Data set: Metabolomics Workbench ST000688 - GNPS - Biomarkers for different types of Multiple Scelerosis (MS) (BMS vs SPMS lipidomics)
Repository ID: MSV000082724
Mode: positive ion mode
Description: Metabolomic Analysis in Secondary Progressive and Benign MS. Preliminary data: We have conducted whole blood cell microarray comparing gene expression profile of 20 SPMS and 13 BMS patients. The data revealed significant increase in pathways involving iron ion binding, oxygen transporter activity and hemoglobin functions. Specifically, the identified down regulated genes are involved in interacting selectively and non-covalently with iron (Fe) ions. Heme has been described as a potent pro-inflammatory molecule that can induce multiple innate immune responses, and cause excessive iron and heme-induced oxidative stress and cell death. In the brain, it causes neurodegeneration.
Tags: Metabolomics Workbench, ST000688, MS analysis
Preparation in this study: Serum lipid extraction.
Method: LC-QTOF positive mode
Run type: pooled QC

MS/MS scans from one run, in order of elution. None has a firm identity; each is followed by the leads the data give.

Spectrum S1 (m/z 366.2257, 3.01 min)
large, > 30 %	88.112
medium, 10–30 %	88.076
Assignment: Small ions: 88.112 C5H14N+, 88.076 C4H10NO+.

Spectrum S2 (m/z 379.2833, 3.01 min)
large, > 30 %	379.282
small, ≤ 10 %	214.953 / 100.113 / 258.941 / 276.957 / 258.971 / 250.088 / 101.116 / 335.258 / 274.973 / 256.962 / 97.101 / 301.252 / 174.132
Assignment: Composition C21H40NaO4+; not identified further. Another ion of the same compound would help confirm this.

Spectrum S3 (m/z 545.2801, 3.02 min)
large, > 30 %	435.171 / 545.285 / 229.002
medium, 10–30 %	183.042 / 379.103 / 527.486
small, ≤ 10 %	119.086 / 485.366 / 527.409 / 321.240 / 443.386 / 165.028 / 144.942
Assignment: Small ions: 119.086 C9H11+.
